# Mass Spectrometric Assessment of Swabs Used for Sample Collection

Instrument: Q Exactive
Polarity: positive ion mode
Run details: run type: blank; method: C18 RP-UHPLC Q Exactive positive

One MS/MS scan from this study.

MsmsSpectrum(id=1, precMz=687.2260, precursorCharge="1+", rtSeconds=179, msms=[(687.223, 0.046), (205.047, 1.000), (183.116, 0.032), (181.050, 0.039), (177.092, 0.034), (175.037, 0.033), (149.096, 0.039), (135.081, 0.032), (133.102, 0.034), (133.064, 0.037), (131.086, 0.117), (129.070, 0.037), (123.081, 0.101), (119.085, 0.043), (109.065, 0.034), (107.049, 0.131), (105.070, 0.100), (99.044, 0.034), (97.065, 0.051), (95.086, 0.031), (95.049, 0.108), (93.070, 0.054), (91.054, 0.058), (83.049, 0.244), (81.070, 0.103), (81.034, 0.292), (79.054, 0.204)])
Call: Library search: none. Ranked ion formulas (unconfirmed): C32H40NaO15+ (94% of fragment height). By mass alone: 131.086 C10H11+, 123.081 C8H11O+, 107.049 C7H7O+, 105.070 C8H9+, 97.065 C6H9O+, 95.049 C6H7O+, 93.070 C7H9+, 91.054 C7H7+, 83.049 C5H7O+, 81.070 C6H9+, 81.034 C5H5O+, 79.054 C6H7+.
